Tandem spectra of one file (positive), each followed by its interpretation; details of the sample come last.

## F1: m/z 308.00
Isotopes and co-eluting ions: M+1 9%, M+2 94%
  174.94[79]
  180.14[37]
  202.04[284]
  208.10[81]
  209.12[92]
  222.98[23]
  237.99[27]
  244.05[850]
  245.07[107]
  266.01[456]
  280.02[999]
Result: Likely inorganic or metal-containing ion. A better scan would help confirm this. It comes off at 3312 s. Collision energy 35.

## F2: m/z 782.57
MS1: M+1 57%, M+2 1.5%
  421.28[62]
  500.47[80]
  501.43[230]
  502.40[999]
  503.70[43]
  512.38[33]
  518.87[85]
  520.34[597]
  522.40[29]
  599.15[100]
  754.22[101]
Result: A weak lead: PC 36:4, C44H80NO8P, [M+H]+. It comes off at 2945 s. Collision energy 35.

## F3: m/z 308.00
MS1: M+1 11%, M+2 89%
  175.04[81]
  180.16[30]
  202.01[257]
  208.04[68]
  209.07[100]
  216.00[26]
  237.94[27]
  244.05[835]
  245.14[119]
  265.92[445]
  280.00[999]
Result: Likely inorganic or metal-containing ion. A better scan would help confirm this. It comes off at 3326 s. Collision energy 35.

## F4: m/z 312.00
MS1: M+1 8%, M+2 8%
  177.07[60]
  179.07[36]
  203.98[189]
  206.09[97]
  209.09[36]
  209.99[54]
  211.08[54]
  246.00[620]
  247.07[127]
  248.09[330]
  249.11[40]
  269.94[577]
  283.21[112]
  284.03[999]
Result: Likely inorganic or metal-containing ion. A better scan would help confirm this. It comes off at 3313 s. Collision energy 35.

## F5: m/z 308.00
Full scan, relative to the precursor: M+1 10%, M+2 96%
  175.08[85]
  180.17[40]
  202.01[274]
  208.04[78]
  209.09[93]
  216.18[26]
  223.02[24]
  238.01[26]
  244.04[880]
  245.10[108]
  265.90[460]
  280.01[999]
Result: Likely inorganic or metal-containing ion. A better scan would help confirm this. It comes off at 3306 s. Collision energy 35.

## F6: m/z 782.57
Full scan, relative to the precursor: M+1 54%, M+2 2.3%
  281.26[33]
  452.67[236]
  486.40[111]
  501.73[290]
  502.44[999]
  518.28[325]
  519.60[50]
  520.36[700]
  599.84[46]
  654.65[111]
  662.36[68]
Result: A weak lead: PC 36:4, C44H80NO8P, [M+H]+. It comes off at 2959 s. Collision energy 35.

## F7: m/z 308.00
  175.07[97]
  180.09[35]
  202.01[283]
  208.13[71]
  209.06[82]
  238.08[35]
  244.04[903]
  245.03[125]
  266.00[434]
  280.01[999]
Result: Likely inorganic or metal-containing ion. A better scan would help confirm this. It comes off at 3304 s. Collision energy 35.

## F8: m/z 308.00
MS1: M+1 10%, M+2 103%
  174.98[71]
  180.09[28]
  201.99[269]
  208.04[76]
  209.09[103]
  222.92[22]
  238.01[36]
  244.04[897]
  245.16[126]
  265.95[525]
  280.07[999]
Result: Likely inorganic or metal-containing ion. A better scan would help confirm this. It comes off at 3309 s. Collision energy 35.

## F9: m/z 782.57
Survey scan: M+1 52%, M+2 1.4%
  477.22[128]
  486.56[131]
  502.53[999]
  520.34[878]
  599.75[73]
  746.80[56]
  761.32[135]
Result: Ion formula probably C44H81NO8P+. It comes off at 2864 s. Collision energy 35.

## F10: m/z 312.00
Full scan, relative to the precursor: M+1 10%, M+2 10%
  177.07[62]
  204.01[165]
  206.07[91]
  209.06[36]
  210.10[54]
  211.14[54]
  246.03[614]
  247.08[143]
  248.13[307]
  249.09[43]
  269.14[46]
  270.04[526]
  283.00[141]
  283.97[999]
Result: Likely inorganic or metal-containing ion. A better scan would help confirm this. It comes off at 3312 s. Collision energy 35.

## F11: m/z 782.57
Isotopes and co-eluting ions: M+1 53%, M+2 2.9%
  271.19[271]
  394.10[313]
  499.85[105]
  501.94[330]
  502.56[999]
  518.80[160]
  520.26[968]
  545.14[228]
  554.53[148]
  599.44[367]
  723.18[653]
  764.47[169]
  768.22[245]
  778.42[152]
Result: Ion formula probably C44H81NO8P+. It comes off at 3061 s. Collision energy 35.

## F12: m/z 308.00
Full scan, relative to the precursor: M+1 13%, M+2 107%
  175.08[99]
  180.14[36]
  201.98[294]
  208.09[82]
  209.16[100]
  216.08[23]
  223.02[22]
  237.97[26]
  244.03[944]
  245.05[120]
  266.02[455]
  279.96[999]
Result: Likely inorganic or metal-containing ion. A better scan would help confirm this. It comes off at 3323 s. Collision energy 35.

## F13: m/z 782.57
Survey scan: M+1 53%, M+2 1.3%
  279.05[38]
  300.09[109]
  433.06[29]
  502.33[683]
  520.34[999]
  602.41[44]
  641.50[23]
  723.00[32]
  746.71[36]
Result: A weak lead: PC 36:4, C44H80NO8P, [M+H]+. It comes off at 2860 s. Collision energy 35.

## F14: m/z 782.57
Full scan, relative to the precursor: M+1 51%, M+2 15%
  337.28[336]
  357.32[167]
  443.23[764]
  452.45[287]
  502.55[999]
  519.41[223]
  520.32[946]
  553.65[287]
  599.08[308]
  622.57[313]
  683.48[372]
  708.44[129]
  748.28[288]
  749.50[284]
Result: A weak lead: PS O-38:3, C44H82NO9P, [M+H-H2O]+. It comes off at 3037 s. Collision energy 35.

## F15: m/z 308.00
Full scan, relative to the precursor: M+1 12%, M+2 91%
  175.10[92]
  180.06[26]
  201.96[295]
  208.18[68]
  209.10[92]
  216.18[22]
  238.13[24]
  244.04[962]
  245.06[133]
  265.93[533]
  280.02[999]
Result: Likely inorganic or metal-containing ion. A better scan would help confirm this. It comes off at 3313 s. Collision energy 35.

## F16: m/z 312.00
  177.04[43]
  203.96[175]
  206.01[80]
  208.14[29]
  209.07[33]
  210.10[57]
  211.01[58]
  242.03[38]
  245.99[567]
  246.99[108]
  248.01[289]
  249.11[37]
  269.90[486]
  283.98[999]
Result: Likely inorganic or metal-containing ion. A better scan would help confirm this. It comes off at 3311 s. Collision energy 35.

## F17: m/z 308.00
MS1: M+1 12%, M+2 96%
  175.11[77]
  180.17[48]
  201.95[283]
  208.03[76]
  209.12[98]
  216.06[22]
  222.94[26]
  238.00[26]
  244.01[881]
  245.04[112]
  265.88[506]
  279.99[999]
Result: Likely inorganic or metal-containing ion. A better scan would help confirm this. It comes off at 3318 s. Collision energy 35.

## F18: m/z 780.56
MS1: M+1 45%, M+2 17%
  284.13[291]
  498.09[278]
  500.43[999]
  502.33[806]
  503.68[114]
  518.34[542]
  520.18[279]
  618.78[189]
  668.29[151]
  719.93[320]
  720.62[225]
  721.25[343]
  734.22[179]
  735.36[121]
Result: A weak lead: PC 36:5, C44H79NO8P, [M]+. It comes off at 3000 s. Collision energy 35.

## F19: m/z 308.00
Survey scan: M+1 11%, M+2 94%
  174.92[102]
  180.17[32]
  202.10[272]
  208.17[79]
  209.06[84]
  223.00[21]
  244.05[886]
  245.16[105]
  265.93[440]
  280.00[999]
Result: Likely inorganic or metal-containing ion. A better scan would help confirm this. It comes off at 3322 s. Collision energy 35.

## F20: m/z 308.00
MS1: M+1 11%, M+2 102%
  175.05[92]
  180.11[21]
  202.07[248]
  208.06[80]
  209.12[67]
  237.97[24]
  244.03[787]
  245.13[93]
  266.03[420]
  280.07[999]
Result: Likely inorganic or metal-containing ion. A better scan would help confirm this. It comes off at 3316 s. Collision energy 35.

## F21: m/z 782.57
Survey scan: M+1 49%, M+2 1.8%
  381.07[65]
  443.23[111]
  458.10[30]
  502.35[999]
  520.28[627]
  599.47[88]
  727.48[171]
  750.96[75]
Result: A weak lead: PC 36:4, C44H80NO8P, [M+H]+. It comes off at 2868 s. Collision energy 35.

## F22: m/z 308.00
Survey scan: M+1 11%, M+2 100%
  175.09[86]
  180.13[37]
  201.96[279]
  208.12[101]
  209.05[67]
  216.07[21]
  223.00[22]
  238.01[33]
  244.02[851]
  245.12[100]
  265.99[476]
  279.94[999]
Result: Likely inorganic or metal-containing ion. A better scan would help confirm this. It comes off at 3328 s. Collision energy 35.

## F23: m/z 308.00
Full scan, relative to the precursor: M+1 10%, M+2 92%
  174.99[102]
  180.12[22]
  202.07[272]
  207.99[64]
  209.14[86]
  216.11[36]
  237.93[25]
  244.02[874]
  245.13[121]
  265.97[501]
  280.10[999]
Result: Likely inorganic or metal-containing ion. A better scan would help confirm this. It comes off at 3307 s. Collision energy 35.

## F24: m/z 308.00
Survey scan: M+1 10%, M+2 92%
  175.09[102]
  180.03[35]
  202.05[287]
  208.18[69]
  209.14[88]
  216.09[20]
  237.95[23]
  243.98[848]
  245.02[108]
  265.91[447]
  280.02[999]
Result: Likely inorganic or metal-containing ion. A better scan would help confirm this. It comes off at 3321 s. Collision energy 35.

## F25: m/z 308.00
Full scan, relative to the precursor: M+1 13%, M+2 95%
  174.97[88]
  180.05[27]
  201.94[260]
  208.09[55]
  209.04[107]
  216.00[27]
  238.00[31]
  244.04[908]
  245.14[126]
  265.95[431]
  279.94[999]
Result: Likely inorganic or metal-containing ion. A better scan would help confirm this. It comes off at 3325 s. Collision energy 35.

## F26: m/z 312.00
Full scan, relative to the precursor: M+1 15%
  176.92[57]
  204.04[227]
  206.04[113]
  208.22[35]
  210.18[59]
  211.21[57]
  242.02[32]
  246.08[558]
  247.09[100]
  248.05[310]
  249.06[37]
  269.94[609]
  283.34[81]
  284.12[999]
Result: Likely inorganic or metal-containing ion. A better scan would help confirm this. It comes off at 3309 s. Collision energy 35.

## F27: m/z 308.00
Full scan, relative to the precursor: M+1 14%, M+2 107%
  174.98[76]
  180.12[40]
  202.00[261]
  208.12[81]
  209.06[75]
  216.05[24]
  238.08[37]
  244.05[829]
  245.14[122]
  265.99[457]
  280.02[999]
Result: Likely inorganic or metal-containing ion. A better scan would help confirm this. It comes off at 3319 s. Collision energy 35.

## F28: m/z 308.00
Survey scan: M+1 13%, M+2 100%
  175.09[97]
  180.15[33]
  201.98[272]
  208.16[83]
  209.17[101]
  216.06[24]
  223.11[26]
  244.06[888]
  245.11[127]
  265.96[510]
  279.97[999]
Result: Likely inorganic or metal-containing ion. A better scan would help confirm this. It comes off at 3310 s. Collision energy 35.

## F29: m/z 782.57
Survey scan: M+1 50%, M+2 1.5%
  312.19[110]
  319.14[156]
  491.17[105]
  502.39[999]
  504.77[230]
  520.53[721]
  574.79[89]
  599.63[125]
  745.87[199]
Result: Ion formula probably C44H81NO8P+. It comes off at 2835 s. Collision energy 35.

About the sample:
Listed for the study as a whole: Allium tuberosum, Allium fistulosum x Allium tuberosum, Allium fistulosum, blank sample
Acquired on: LTQ-FT (Thermo Fisher Scientific)
Sample metadata: organism: Allium fistulosum x Allium tuberosum; tissue: leaf; cultivar: Nakamidori
Project: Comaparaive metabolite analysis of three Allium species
